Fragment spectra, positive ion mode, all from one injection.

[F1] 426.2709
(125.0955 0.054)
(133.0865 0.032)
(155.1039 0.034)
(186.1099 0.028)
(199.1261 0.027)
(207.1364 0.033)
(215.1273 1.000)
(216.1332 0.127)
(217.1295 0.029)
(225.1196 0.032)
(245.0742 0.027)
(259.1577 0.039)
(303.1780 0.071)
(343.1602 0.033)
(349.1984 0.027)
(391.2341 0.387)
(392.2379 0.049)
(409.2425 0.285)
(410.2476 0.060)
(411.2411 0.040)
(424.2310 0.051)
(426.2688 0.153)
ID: Likely formula C19H36O9 ([M+NH4]+, ion C19H40NO9+). This scan alone may not settle the call. It comes off at 3.5 min.
Structure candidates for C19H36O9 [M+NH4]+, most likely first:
  O=C(O)CCCCCCCC(=O)OCCOCCOCCOCCOCCO (in silico): 0.14
  none of these: 0.86
Assigned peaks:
  m/z 125.0955 C8H13O+
  m/z 215.1273 C11H19O4+
  m/z 409.2425 C19H37O9+ loss of NH3
  m/z 426.2688 C19H40NO9+ (precursor)

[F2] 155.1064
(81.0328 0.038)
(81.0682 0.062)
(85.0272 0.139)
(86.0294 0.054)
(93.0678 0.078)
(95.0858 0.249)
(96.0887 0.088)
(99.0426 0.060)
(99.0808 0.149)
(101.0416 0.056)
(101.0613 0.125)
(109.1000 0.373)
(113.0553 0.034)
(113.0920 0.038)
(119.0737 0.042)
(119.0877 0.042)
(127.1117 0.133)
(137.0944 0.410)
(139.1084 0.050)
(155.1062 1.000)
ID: The ion is C9H15O2+. This scan alone may not settle the call. It comes off at 3.4 min.

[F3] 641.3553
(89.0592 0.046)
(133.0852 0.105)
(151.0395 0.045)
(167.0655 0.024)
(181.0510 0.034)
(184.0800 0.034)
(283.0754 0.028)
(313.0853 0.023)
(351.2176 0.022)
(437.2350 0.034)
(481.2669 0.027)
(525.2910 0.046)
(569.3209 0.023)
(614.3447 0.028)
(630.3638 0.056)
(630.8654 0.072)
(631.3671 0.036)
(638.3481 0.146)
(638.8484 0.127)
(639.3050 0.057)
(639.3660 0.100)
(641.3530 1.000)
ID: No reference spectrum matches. Formula: undetermined. Mass differences fit HCN to 614.3447. Small ions: 89.0592 C4H9O2+. Commonly read as 89.0592 (polyethylene glycol unit), though other structures fit. It comes off at 3.4 min.

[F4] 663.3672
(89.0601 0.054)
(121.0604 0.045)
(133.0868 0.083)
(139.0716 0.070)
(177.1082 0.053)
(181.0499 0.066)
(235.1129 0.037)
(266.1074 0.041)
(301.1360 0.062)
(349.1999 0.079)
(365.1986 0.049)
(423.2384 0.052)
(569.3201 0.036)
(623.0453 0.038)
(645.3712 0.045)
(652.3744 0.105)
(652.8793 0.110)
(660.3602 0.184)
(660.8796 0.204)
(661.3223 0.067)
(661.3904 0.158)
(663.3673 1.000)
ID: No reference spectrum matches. Formula: undetermined. Small ions: 89.0601 C4H9O2+. Commonly read as 89.0601 (polyethylene glycol unit), though other structures fit. It comes off at 3.4 min.

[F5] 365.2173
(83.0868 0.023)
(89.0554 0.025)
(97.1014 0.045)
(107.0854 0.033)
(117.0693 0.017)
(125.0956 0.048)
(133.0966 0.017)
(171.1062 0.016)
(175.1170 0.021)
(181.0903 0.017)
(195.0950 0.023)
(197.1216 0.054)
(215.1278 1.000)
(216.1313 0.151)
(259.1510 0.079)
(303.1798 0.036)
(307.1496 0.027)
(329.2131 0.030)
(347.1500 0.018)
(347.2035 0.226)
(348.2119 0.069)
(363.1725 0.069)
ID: Tentative composition C17H33O8+. Another ion of the same compound would help confirm this. It comes off at 3.4 min.
Assigned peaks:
  m/z 97.1014 C7H13+
  m/z 125.0956 C8H13O+
  m/z 215.1278 C11H19O4+

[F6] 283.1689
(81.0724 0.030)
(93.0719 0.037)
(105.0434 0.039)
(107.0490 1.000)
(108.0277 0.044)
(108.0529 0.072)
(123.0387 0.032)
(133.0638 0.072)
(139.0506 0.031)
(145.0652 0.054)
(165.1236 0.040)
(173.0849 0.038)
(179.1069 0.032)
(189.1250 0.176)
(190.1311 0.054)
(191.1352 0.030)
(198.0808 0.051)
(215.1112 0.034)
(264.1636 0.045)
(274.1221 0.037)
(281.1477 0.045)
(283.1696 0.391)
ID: Likely formula C19H22O2 ([M+H]+, ion C19H23O2+). It comes off at 3.5 min.
Assigned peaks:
  m/z 107.0490 C7H7O+
  m/z 133.0638 C9H9O+
  m/z 145.0652 C10H9O+
  m/z 283.1696 C19H23O2+ (precursor)

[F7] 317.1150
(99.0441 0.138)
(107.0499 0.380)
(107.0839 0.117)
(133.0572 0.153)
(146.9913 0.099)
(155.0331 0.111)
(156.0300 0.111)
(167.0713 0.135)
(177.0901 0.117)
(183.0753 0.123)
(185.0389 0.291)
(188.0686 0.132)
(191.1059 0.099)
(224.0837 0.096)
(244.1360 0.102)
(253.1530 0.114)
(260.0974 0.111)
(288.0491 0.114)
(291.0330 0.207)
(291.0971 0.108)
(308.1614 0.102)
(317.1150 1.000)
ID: The ion is C19H18NaO3+. Another ion of the same compound would help confirm this. It comes off at 3.5 min.

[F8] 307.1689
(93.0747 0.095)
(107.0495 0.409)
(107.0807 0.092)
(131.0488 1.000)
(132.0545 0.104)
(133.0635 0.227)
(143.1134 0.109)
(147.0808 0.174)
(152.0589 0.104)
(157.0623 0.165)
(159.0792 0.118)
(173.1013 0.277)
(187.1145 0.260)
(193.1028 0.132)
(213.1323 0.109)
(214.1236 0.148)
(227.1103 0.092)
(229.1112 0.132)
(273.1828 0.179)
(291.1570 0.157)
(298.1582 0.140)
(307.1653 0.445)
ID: Tentative composition C21H23O2+. May be an in-source fragment. It comes off at 3.4 min.

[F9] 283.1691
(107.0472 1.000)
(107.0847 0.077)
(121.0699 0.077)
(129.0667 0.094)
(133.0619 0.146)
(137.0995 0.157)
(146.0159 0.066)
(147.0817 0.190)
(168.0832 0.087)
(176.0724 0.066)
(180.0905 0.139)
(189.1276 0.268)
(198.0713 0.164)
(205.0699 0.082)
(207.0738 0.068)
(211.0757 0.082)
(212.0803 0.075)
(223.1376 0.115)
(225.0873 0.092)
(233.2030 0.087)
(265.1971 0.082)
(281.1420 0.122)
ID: Tentative composition C19H23O2+. Some main peaks are unassigned, so the spectrum may be mixed. It comes off at 3.5 min.

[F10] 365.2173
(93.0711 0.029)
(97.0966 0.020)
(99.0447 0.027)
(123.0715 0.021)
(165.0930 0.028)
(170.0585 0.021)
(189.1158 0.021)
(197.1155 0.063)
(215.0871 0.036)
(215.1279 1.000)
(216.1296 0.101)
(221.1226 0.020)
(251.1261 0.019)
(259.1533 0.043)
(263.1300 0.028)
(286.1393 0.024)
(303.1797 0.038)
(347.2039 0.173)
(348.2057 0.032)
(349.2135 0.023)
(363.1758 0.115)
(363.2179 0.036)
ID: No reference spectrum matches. Formula candidates: C17H33O8+ (32% of fragment height). Top candidate: [M+H]+ of C17H32O8. If C17H33O8+: peaks explained: 259.1533 C13H23O5+, 215.1279 C11H19O4+. It comes off at 3.4 min.

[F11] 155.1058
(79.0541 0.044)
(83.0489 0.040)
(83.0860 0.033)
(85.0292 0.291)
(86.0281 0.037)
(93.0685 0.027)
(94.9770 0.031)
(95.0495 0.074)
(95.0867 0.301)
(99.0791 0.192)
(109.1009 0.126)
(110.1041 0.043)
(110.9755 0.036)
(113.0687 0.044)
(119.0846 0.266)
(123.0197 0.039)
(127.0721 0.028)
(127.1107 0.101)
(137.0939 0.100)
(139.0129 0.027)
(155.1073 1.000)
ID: Likely formula C9H14O2 ([M+H]+, ion C9H15O2+). This scan alone may not settle the call. It comes off at 3.4 min.
Assigned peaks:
  m/z 79.0541 C6H7+ loss of C3H8O2
  m/z 83.0489 C5H7O+ loss of C4H8O
  m/z 83.0860 C6H11+ loss of C3H4O2
  m/z 85.0292 C4H5O2+ loss of C5H10
  m/z 95.0495 C6H7O+ loss of C3H8O
  m/z 109.1009 C8H13+ loss of CH2O2
  m/z 119.0846 C9H11+ loss of 2 H2O
  m/z 127.1107 C8H15O+ loss of CO
  m/z 155.1073 C9H15O2+ (precursor)

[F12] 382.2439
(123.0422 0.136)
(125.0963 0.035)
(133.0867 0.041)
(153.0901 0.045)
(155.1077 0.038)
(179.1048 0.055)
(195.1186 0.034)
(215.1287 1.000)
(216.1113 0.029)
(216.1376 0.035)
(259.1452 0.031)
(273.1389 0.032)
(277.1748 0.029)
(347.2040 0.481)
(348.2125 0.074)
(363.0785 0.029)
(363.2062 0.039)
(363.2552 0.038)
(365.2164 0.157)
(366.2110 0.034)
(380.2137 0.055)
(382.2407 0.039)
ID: Tentative composition C17H36NO8+. Another ion of the same compound would help confirm this. Some main peaks are unassigned, so the spectrum may be mixed. It comes off at 3.4 min.

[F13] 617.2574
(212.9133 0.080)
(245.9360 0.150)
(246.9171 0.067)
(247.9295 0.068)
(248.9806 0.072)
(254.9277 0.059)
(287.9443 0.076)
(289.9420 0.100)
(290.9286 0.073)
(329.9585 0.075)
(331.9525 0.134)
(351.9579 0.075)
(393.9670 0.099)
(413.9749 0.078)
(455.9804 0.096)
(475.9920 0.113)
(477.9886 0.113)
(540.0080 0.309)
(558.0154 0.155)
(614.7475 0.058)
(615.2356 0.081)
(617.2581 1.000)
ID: Tentative composition C30H42NaO12+. This scan alone may not settle the call. It comes off at 3.5 min.

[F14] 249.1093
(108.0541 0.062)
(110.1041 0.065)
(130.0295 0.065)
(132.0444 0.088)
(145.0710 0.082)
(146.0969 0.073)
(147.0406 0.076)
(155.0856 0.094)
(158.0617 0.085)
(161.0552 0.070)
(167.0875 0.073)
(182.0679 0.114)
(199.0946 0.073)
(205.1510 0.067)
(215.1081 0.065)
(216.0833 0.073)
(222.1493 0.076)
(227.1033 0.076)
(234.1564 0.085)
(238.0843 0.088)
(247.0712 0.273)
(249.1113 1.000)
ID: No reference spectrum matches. Formula: undetermined. It comes off at 3.5 min.

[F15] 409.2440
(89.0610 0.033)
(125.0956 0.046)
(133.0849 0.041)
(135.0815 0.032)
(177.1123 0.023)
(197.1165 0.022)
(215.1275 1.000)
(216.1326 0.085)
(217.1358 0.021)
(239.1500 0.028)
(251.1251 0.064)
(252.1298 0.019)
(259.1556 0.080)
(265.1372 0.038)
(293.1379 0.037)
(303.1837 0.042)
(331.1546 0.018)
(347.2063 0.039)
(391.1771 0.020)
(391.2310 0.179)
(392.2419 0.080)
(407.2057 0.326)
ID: Tentative composition C19H37O9+. This scan alone may not settle the call. It comes off at 3.5 min.
Structure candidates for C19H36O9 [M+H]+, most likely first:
  C#CCOCCOCCOCCOCCOCCOCCOCCOCCO: 0.24
  CC(=O)OCCOCCOCCOCCOCCOCCC(=O)OC(C)(C)C: 0.03
  CCCC(=O)OCCOCCOCCOCCOCCOCCC(=O)OCC: 0.03
  CCOC(=O)CCOCCOCCOCCOCCOCC(=O)OC(C)(C)C: 0.03
  C=COCCOCCOCCOCCOCCOCCOCCC(=O)OCC: 0.03
  none of these: 0.64
Assigned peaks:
  m/z 125.0956 C8H13O+
  m/z 133.0849 C6H13O3+
  m/z 215.1275 C11H19O4+
  m/z 391.2310 C19H35O8+ loss of H2O
